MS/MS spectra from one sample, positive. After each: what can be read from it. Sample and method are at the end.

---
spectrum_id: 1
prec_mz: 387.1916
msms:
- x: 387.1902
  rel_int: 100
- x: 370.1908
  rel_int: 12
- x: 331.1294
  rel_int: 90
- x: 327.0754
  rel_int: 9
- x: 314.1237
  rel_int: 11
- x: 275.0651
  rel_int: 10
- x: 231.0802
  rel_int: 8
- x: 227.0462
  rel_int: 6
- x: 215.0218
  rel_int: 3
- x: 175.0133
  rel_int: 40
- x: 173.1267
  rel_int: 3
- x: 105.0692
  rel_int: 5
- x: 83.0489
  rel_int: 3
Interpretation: Tentative composition C21H27N2O5+. This scan alone may not settle the call. Estimated probability 0.72. It comes off at 0.8 min.
Peak assignments: 387.1902 = C21H27N2O5+ (precursor); 331.1294 = C17H19N2O5+ (loss of C4H8); 314.1237 = C17H18N2O4+•; 275.0651 = C13H11N2O5+; 105.0692 = C8H9+

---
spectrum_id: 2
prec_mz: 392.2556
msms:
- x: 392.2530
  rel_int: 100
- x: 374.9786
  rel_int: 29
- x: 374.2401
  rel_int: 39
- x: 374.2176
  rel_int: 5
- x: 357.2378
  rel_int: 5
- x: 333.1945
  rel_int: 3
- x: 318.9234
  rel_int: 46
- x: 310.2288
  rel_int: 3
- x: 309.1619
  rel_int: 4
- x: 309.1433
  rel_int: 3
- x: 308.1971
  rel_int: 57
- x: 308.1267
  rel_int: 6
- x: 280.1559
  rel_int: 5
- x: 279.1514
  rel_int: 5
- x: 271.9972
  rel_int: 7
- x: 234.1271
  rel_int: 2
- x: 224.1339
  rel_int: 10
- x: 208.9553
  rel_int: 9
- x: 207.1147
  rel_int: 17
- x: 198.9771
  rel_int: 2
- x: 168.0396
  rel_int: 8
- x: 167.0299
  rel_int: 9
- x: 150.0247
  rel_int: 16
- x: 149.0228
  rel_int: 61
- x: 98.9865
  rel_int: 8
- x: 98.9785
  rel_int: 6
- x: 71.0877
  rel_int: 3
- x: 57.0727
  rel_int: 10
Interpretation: Ion C21H34N3O4+, likely [M+H]+ of C21H33N3O4; structure open. It comes off at 0.8 min.

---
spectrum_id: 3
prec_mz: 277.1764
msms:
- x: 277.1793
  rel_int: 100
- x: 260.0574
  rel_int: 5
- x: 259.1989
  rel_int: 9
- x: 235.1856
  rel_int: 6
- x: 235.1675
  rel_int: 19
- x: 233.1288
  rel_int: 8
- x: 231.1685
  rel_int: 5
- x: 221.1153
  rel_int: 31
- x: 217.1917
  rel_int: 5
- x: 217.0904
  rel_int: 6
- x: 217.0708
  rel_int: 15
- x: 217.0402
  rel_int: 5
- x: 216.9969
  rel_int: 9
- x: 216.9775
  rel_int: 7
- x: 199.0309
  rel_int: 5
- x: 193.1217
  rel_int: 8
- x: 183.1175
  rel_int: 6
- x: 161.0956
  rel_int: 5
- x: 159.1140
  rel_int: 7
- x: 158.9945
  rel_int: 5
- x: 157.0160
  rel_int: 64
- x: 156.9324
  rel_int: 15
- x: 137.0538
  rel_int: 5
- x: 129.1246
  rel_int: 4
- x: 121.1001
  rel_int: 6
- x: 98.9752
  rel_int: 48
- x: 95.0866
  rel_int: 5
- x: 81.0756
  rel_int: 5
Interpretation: Fragments with one fitting formula: 121.1001 C9H13+. No confident formula. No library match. It comes off at 0.9 min.

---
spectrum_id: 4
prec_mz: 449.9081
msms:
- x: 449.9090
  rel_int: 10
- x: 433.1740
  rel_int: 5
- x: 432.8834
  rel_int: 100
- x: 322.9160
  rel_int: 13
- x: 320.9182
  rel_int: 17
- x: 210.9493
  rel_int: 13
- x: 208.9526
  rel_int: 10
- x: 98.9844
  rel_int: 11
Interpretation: Likely inorganic or metal-containing ion. Estimated probability 0.80. It comes off at 0.9 min.

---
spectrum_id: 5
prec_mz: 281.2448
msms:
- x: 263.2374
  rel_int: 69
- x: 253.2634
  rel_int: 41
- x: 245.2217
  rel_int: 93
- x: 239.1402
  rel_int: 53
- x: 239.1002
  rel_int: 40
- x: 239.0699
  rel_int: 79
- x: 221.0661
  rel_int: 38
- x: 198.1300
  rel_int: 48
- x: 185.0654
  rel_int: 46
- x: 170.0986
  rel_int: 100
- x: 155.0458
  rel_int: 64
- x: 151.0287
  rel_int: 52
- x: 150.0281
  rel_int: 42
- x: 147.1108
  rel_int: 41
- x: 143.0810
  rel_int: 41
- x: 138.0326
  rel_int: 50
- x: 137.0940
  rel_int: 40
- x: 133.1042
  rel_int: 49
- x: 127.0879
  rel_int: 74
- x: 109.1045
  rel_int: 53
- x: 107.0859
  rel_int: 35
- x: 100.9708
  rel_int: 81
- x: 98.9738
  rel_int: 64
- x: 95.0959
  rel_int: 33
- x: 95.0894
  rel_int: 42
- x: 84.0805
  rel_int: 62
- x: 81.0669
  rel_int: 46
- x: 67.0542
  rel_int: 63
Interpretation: Fragments with one fitting formula: 67.0542 C5H7+. No confident formula. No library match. It comes off at 0.9 min.

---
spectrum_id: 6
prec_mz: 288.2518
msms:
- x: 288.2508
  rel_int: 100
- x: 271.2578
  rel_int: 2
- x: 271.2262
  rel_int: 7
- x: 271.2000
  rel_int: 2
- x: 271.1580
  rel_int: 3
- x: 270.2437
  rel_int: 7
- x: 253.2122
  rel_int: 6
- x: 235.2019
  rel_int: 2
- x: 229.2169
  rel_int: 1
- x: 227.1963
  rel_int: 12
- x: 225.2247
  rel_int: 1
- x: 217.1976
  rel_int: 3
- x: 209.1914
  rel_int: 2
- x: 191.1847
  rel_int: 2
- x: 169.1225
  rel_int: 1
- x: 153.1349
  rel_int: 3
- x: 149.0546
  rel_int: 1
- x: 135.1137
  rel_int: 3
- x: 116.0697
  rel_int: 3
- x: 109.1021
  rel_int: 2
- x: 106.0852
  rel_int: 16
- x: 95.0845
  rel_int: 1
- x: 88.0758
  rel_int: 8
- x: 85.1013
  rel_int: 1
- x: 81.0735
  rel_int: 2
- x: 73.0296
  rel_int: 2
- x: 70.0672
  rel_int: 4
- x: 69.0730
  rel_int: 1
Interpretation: [M+H]+ of C16H33NO3; a weak lead is Lauryl diethanolamide, CCCCCCCCCCCC(=O)N(CCO)CCO or something close to it. It comes off at 0.9 min.

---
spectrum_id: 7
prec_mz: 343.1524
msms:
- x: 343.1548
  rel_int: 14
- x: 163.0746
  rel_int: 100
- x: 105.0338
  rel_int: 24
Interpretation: [M+H]+ of C20H22O5; best candidate, uncertain: Di(propylene glycol) dibenzoate, CC(COCC(C)OC(=O)c1ccccc1)OC(=O)c1ccccc1. Class: Benzene and substituted derivatives. Estimated probability 0.69. It comes off at 0.9 min.
Chance of each structure for C20H22O5 [M+H]+: Di(propylene glycol) dibenzoate, CC(COCC(C)OC(=O)c1ccccc1)OC(=O)c1ccccc1 69%; 2-(2-benzoyloxypropoxy)propyl benzoate, CC(COC(=O)c1ccccc1)OCC(C)OC(=O)c1ccccc1 9%; 3-(3-benzoyloxypropoxy)propyl benzoate, O=C(OCCCOCCCOC(=O)c1ccccc1)c1ccccc1 8%; 2-(1-benzoyloxypropan-2-yloxy)propyl benzoate, CC(COC(=O)c1ccccc1)OC(C)COC(=O)c1ccccc1 8%; none of these 6%
Peak assignments: 343.1548 = C20H23O5+ (precursor); 163.0746 = C10H11O2+; 105.0338 = C7H5O+

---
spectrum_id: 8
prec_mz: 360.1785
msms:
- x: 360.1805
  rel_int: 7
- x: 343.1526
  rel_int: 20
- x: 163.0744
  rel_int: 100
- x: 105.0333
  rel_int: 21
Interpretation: [M+NH4]+ of C20H22O5; a weak lead is Di(propylene glycol) dibenzoate, CC(COCC(C)OC(=O)c1ccccc1)OC(=O)c1ccccc1 or something close to it. Estimated probability 0.58. It comes off at 0.9 min.
Chance of each structure for C20H22O5 [M+NH4]+: Di(propylene glycol) dibenzoate, CC(COCC(C)OC(=O)c1ccccc1)OC(=O)c1ccccc1 40%; 3-(3-benzoyloxypropoxy)propyl benzoate, O=C(OCCCOCCCOC(=O)c1ccccc1)c1ccccc1 8%; 2-(2-benzoyloxypropoxy)propyl benzoate, CC(COC(=O)c1ccccc1)OCC(C)OC(=O)c1ccccc1 4%; 2-(1-benzoyloxypropan-2-yloxy)propyl benzoate, CC(COC(=O)c1ccccc1)OC(C)COC(=O)c1ccccc1 3%; none of these 45%
Peak assignments: 360.1805 = C20H26NO5+ (precursor); 343.1526 = C20H23O5+ (loss of NH3); 163.0744 = C10H11O2+; 105.0333 = C7H5O+

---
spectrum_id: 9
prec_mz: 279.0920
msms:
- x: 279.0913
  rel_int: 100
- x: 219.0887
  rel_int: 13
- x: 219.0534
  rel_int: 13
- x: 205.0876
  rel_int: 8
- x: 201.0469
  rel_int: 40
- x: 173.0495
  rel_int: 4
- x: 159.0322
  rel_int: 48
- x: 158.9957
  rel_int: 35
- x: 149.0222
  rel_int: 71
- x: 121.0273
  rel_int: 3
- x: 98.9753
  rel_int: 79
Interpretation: Composition C18H16OP+; not identified further. Some main peaks are unassigned, so the spectrum may be mixed. It comes off at 0.9 min.

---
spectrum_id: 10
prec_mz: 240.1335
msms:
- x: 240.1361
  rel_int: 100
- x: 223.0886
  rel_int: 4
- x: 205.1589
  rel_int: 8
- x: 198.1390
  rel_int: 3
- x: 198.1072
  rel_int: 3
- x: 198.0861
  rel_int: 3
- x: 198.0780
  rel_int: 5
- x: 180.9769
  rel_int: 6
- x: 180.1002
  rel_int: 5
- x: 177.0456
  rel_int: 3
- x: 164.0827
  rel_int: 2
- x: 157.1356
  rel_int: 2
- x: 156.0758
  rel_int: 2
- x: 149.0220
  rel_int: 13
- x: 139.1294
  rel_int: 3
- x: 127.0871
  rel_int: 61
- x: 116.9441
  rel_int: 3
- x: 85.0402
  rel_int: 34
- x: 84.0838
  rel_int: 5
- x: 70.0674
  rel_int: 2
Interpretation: Fragments with one fitting formula: 127.0871 C6H11N2O+, 85.0402 C3H5N2O+. Candidate ion formulas, none certain: C11H18N3O3+ (score 0.12, explains 38%). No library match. It comes off at 1.0 min.

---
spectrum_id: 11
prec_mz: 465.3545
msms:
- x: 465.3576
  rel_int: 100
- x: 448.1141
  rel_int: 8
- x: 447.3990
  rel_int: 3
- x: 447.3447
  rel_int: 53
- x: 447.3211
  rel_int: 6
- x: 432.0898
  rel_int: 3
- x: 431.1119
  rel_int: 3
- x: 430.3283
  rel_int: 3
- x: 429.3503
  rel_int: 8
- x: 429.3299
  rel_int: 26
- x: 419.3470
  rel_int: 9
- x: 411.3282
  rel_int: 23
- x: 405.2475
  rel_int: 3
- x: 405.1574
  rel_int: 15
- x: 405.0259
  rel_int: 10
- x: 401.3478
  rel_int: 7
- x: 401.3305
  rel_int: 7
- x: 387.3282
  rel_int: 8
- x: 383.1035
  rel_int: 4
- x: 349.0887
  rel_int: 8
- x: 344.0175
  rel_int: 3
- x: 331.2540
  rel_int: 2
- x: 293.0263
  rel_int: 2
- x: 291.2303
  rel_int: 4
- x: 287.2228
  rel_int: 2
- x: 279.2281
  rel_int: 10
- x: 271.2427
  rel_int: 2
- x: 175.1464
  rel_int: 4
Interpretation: Tentative composition C28H49O5+. It comes off at 1.0 min.

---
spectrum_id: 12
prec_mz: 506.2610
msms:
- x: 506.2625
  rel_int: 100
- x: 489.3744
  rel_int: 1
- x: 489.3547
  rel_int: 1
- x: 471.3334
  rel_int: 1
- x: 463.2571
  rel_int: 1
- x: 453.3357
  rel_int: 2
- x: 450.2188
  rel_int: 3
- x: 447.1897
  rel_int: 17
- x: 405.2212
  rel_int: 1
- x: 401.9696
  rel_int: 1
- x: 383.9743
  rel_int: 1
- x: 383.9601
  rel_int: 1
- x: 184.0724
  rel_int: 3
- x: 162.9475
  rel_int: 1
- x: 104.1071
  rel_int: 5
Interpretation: Precursor loses C3H9N to 447.1897. Fragments with one fitting formula: 104.1071 C5H14NO+. Possible markers: 104.1071 (choline). No confident formula. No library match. It comes off at 1.0 min.

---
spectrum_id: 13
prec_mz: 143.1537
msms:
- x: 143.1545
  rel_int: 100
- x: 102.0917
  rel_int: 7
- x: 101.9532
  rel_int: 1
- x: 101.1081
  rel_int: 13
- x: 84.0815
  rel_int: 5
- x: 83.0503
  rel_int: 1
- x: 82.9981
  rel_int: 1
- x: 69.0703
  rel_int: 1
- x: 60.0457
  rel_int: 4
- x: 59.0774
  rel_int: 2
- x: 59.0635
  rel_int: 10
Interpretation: Tentative composition C8H19N2+. Another ion of the same compound would help confirm this. It comes off at 1.0 min.

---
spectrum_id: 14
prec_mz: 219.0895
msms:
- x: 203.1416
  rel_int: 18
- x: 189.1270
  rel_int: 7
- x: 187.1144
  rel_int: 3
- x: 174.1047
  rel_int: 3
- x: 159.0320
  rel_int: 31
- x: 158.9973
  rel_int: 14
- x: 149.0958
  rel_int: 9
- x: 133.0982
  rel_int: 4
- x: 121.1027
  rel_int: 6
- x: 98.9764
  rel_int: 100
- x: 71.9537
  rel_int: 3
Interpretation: Likely metal adduct ion. Estimated probability 0.71. It comes off at 1.0 min.

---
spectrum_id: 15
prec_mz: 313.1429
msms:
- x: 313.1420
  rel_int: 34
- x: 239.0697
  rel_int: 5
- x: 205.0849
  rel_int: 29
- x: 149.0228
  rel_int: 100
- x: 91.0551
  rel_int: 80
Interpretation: [M+H]+ of C19H20O4; probably Benzyl butyl phthalate, CCCCOC(=O)c1ccccc1C(=O)OCc1ccccc1 or a near isomer. Class: Benzene and substituted derivatives. Estimated probability 0.81. It comes off at 1.0 min.
Chance of each structure for C19H20O4 [M+H]+: Benzyl butyl phthalate, CCCCOC(=O)c1ccccc1C(=O)OCc1ccccc1 45%; none of these 55%
Peak assignments: 313.1420 = C19H21O4+ (precursor); 239.0697 = C15H11O3+ (loss of C4H10O); 205.0849 = C12H13O3+; 149.0228 = C8H5O3+

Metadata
Study organism: Homo sapiens
Study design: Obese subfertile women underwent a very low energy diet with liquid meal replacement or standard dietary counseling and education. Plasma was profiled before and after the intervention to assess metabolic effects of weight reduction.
Title: Metabolomics Workbench ST000708 - GNPS - Metabolic effects of weight reduction of very low energy diet vs dietary counseling
Tags: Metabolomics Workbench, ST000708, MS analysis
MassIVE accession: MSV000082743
